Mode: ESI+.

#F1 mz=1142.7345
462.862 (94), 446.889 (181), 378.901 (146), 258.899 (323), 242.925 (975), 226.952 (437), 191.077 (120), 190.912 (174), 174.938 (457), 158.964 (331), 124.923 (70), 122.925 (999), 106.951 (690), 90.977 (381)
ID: Reads as salt cluster ion (C16H16O32Na15K2+). Confidence 0.82. Eluted at 58 s.

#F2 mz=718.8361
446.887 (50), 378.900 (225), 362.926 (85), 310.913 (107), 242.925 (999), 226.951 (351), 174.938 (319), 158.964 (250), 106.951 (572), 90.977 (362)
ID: Reads as salt cluster ion (C10H10O20Na10K+). Confidence 0.83. Eluted at 56 s.

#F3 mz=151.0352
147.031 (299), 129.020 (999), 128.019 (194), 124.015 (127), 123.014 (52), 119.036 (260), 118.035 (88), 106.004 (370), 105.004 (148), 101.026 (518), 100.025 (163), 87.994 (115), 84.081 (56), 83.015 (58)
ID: Reads as magnesium adduct ion (MgC5H7N2O2+). This scan alone may not settle the call. Confidence 0.77. Eluted at 49 s.

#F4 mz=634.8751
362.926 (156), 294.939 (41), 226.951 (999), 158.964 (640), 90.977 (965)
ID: Likely inorganic or metal-containing ion. Confidence 0.80. Eluted at 56 s.

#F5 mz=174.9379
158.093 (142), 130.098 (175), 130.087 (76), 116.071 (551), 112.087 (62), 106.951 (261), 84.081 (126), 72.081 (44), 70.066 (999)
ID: Reads as salt cluster ion (C2H2O4Na2K+). This scan alone may not settle the call. Confidence 0.89. Eluted at 61 s.

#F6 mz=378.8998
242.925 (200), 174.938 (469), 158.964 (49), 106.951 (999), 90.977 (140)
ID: Likely inorganic or metal-containing ion. Confidence 0.80. Eluted at 57 s.

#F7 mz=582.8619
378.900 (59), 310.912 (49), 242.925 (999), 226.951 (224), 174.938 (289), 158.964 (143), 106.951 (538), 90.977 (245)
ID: Likely inorganic or metal-containing ion. Confidence 0.80. Eluted at 60 s.

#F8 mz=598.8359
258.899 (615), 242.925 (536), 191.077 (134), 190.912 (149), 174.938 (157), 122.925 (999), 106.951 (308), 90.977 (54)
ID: Likely inorganic or metal-containing ion. Confidence 0.80. Eluted at 61 s.

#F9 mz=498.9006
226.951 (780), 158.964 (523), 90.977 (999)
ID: Reads as salt cluster ion (C7H3O10F6Na6+). Confidence 0.96. Eluted at 59 s.

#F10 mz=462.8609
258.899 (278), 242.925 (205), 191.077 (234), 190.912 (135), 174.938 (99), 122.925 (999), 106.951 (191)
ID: Likely inorganic or metal-containing ion. Confidence 0.80. Eluted at 56 s.

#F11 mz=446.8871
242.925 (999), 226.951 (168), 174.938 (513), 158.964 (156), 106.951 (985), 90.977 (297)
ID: Likely inorganic or metal-containing ion. Confidence 0.80. Eluted at 57 s.

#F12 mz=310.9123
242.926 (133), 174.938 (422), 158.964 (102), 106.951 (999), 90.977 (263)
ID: Likely inorganic or metal-containing ion. Confidence 0.80. Eluted at 59 s.

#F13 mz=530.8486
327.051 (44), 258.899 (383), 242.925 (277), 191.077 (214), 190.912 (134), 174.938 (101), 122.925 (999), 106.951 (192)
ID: Likely inorganic or metal-containing ion. Confidence 0.80. Eluted at 60 s.

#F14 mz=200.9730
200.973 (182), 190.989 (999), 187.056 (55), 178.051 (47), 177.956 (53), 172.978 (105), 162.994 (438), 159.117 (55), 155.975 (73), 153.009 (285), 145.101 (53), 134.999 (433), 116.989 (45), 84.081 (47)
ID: Reads as calcium adduct ion (CaC8H3NO3+). Confidence 0.88. Eluted at 49 s.

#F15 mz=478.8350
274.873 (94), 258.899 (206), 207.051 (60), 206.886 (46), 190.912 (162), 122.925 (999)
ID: Likely inorganic or metal-containing ion. Confidence 0.80. Eluted at 63 s.

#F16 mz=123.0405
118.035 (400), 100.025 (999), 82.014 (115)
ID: Reads as magnesium adduct ion (MgC4H7N2O+). Confidence 0.89. Eluted at 50 s.

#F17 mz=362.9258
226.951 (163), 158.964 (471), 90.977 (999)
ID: Likely inorganic or metal-containing ion. Confidence 0.80. Eluted at 55 s.

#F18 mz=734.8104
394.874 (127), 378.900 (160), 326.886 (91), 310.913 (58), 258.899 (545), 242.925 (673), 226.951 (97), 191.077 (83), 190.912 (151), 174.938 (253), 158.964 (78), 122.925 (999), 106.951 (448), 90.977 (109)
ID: Reads as salt cluster ion (C10O10F15Na4K2+). Confidence 0.88. Eluted at 62 s.

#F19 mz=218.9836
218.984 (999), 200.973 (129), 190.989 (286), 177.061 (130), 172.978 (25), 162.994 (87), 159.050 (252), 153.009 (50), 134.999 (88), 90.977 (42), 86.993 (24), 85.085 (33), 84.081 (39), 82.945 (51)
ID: Reads as calcium adduct ion (CaC8H5NO4+). This scan alone may not settle the call. Confidence 0.85. Eluted at 52 s.

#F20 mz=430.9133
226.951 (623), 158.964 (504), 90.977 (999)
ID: Reads as salt cluster ion (C6H6O12Na7+). Confidence 0.84. Eluted at 57 s.

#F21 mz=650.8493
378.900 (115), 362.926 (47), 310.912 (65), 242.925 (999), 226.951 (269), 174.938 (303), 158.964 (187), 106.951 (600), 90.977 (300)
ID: Likely inorganic or metal-containing ion. Confidence 0.80. Eluted at 61 s.

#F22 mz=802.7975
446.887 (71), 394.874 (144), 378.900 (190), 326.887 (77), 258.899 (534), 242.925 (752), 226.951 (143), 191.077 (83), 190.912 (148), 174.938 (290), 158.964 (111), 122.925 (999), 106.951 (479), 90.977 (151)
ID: Reads as salt cluster ion (C11H7O18F6Na8K2+). Confidence 0.93. Eluted at 63 s.

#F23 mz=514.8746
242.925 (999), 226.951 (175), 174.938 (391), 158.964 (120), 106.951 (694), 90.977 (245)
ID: Likely inorganic or metal-containing ion. Confidence 0.80. Eluted at 59 s.

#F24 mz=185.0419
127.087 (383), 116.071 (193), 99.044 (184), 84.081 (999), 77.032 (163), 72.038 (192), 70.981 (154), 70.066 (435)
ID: Low-mass fragments fit 99.044 C5H7O2+. Eluted at 53 s.

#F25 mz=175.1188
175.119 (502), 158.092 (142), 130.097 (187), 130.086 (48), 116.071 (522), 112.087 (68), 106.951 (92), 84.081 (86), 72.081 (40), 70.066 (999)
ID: [M+H]+ of C6H14N4O2, probably Arginine, NC(N)=NCCCC(N)C(=O)O. Class: Carboxylic acids and derivatives. Confidence 0.83. Eluted at 55 s.
Ranked candidates for C6H14N4O2 [M+H]+: Arginine, NC(N)=NCCCC(N)C(=O)O, p=83%; not listed, p=17%
Peaks: 175.119 C6H15N4O2+ (precursor); 158.092 C6H12N3O2+ (loss of NH3); 130.097 C5H12N3O+ (loss of CH3NO); 116.071 C5H10NO2+ (piece *CCCC(N)C(=O)O); 112.087 C5H10N3+ (loss of CH5NO2); 84.081 C5H10N+ (loss of CH5N3O2); 72.081 C4H10N+; 70.066 C4H8N+

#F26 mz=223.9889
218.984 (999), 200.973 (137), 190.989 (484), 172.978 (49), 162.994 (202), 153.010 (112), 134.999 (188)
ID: Likely metal adduct ion. Confidence 0.58. Eluted at 50 s.

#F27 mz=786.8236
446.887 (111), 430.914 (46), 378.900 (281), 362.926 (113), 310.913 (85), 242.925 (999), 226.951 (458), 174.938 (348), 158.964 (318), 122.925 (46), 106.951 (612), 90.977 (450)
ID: Reads as salt cluster ion (C11H7O18F6Na9K+). Confidence 0.91. Eluted at 58 s.

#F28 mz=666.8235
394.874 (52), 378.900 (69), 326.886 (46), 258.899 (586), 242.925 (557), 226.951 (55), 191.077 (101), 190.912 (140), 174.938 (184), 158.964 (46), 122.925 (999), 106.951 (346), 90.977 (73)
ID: Likely inorganic or metal-containing ion. Confidence 0.80. Eluted at 62 s.

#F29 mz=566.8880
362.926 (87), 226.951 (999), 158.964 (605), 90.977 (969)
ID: Likely inorganic or metal-containing ion. Confidence 0.80. Eluted at 57 s.

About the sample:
Species: Streptomyces clavuligerus
Instrument: Q Exactive
Study design: Streptomyces species, including clavulanic acid producers, were grown on solid media and extracted with methanol (M) or PBS. Extracts were compared by untargeted LC-MS/MS to link metabolites to biosynthetic gene clusters. Runs include overexpression and knockout strains versus wild type, several media, environmental samples, media controls and blanks.
Genotype: nocE overexpression
Extract: methanol
Dataset: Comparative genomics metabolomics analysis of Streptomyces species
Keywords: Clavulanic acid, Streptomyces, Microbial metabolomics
